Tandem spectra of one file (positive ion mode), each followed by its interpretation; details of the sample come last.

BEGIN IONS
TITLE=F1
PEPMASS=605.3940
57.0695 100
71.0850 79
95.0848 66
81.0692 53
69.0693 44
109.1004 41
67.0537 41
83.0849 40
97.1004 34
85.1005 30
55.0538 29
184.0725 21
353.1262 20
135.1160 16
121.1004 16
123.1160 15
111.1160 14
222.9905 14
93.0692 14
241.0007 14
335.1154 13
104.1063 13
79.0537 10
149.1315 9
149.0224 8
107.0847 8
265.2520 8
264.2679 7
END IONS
Small ions: 95.0848 C7H11+, 81.0692 C6H9+, 71.0850 C5H11+, 69.0693 C5H9+, 57.0695 C4H9+. Retention 14.5 min.

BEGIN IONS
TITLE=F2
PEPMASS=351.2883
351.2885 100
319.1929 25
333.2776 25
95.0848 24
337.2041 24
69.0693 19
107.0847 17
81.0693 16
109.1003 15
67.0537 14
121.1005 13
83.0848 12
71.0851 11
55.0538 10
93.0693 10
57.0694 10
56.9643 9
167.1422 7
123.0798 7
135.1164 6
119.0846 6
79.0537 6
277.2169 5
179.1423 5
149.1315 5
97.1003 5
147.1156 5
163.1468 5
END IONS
Losses from the precursor: H2O to 333.2776. Composition C22H39O3+; not identified further. Confidence 0.98. Retention 14.5 min.
Ranked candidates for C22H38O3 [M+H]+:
- 3,4-Dimethyl-5-pentyl-2-furanundecanoic acid, CCCCCc1oc(CCCCCCCCCCC(=O)O)c(C)c1C: 0.30
- other: 0.70

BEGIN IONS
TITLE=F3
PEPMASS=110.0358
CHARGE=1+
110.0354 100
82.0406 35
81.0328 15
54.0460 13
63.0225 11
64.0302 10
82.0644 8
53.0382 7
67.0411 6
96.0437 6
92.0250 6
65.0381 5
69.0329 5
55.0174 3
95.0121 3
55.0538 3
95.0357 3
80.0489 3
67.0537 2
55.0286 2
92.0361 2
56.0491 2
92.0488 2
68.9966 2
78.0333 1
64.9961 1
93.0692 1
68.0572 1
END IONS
Losses from the precursor: H2O to 92.0250, CO to 82.0406, CH2O2 to 64.0302. Small ions: 81.0328 C5H5O+, 69.0329 C4H5O+, 65.0381 C5H5+, 63.0225 C5H3+, 53.0382 C4H5+. Retention 14.5 min.

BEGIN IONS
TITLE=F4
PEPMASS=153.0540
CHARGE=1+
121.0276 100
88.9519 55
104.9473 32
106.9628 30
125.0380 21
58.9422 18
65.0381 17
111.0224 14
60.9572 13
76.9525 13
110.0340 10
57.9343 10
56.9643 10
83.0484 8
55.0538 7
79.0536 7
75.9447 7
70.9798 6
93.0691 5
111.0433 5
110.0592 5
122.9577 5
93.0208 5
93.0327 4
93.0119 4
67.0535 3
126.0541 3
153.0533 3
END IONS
Losses from the precursor: CH4O to 121.0276. C8H9O3+; most likely C8H8O3 as [M+H]+. No structure assigned. Much of the strong signal is not assigned to this ion. Retention 14.5 min.

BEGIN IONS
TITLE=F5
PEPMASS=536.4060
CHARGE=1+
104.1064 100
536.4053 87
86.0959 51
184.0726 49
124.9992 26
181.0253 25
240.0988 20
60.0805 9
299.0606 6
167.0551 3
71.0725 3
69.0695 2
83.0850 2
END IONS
A weak lead: LPC O-20:1, C28H58NO6P, [M+H]+. Confidence 0.56. Retention 14.5 min.

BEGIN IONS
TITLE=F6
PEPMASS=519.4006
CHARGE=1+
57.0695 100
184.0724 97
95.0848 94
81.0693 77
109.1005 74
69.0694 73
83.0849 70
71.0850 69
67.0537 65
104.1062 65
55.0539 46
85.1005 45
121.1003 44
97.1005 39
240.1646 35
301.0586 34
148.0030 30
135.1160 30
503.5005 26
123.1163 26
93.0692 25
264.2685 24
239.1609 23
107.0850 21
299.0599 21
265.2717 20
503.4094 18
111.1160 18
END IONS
Reads as siloxane background ion. A better scan would help confirm this. Confidence 0.93. Retention 14.6 min.

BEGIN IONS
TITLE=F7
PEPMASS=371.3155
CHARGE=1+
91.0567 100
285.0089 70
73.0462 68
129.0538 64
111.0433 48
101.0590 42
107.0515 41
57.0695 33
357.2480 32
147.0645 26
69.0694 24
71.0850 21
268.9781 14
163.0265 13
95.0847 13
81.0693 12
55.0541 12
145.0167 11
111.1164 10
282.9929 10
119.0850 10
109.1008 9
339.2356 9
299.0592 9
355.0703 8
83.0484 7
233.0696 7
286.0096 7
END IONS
Composition C22H43O4+; not identified further. Much of the strong signal is not assigned to this ion. Retention 14.6 min.

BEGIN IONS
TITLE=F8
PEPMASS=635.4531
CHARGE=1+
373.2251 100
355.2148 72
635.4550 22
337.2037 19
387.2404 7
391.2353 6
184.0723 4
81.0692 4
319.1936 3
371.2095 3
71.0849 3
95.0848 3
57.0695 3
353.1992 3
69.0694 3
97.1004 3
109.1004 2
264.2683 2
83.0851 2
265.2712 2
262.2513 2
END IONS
Candidate ion formulas, none certain: C34H69O6P2+ (92% of fragment height). Top candidate: [M+H]+ of C34H68O6P2. Retention 14.6 min.

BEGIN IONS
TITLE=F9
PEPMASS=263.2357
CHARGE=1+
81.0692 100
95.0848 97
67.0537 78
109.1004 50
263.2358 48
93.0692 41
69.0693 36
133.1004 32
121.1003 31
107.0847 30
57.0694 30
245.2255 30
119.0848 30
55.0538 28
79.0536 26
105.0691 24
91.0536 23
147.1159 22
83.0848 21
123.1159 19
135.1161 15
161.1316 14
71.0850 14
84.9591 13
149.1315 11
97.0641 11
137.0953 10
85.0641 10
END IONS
Losses from the precursor: H2O to 245.2255. Composition C18H31O+; not identified further. Class: Fatty Acyls. Confidence 1.00. Retention 14.6 min.

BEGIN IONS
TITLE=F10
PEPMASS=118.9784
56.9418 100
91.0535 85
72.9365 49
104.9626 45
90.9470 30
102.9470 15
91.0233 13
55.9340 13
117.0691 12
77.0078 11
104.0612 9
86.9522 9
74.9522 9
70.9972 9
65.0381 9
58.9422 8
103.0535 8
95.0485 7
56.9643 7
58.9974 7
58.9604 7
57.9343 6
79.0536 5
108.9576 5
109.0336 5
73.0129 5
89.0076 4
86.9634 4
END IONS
Reads as iron adduct ion (FeC2H7O2+). Confidence 0.97. Retention 14.6 min.

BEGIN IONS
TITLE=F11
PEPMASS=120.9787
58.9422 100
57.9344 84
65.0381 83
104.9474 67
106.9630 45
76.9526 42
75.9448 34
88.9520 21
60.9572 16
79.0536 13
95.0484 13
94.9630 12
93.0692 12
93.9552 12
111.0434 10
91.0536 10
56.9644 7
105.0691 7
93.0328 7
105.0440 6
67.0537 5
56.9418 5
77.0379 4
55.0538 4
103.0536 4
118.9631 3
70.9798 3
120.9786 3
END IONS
Reads as inorganic or metal-containing ion. Confidence 0.80. Retention 14.6 min.

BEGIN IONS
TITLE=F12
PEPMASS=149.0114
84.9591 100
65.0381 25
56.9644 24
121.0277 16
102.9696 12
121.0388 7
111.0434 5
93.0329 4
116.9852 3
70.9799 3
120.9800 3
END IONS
Reads as calcium adduct ion (CaC3H9O4+). A better scan would help confirm this. Confidence 0.94. Retention 14.6 min.

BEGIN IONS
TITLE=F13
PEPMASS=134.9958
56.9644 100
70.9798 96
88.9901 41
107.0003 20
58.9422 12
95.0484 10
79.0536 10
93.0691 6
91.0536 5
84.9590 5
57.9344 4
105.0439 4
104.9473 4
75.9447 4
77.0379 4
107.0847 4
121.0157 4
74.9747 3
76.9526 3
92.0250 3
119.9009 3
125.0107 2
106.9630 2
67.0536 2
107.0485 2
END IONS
Reads as calcium adduct ion (CaC2H7O4+). Confidence 0.93. Retention 14.6 min.

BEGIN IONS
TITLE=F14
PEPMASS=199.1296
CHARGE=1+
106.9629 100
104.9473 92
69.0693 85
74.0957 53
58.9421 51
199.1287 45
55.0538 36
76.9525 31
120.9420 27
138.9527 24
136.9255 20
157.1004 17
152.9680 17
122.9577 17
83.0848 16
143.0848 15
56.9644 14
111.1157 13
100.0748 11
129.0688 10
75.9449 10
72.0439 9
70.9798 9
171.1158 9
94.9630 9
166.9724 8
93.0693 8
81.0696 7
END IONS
Small ions: 74.0957 C4H12N+. Retention 14.6 min.

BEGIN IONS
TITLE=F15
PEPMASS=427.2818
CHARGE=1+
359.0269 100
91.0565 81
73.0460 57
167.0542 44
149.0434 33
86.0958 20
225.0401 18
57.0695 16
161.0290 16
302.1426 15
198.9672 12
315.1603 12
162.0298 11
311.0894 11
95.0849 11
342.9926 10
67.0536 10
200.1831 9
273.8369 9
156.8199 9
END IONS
Reads as siloxane background ion. Confidence 0.95. Retention 14.6 min.

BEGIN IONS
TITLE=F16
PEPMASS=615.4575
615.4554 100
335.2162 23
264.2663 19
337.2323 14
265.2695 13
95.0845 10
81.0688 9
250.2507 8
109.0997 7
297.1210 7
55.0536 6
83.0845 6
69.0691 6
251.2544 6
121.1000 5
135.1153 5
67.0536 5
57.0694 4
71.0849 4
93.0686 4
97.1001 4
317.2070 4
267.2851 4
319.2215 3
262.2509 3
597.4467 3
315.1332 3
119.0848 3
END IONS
Losses from the precursor: H2O to 597.4467. Best ion formula, uncertain: C36H64NaO6+. Another ion of the same compound would help confirm this. Confidence 0.54. Retention 14.6 min.

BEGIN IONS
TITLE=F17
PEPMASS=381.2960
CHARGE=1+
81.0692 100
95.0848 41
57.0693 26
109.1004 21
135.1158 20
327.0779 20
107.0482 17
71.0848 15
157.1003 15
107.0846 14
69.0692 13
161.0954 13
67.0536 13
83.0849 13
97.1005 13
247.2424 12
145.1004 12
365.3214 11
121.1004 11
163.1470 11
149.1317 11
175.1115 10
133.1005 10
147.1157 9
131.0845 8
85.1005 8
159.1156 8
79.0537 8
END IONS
Probably MG 18:0, C21H42O4, as [M+Na]+. Another ion of the same compound would help confirm this. Confidence 0.80. Retention 14.6 min.

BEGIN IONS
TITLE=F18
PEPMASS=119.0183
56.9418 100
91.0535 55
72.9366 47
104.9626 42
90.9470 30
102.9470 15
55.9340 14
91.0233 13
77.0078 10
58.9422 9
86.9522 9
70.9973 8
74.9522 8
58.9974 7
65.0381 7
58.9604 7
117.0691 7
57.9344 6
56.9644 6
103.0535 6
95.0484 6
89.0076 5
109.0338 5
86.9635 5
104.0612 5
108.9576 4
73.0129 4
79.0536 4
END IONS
Reads as inorganic or metal-containing ion. A better scan would help confirm this. Confidence 0.78. Retention 14.7 min.

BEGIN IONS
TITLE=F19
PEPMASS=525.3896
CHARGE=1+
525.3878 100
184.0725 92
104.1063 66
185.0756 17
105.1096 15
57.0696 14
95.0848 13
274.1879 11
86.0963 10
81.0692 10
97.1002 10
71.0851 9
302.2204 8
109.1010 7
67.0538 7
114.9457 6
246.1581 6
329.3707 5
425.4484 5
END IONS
Small ions: 104.1063 C5H14NO+, 95.0848 C7H11+, 86.0963 C5H12N+, 81.0692 C6H9+, 57.0696 C4H9+. Often a marker: 104.1063 (choline); isomers are possible. Retention 14.7 min.

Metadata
Organism or sample type: Homo sapiens
MS platform: Orbitrap Fusion Lumos
Method: C18 HSS T3, positive mode
Extract: cold ethanol protein precipitation
Material: plasma (NIST SRM 1950)
Study: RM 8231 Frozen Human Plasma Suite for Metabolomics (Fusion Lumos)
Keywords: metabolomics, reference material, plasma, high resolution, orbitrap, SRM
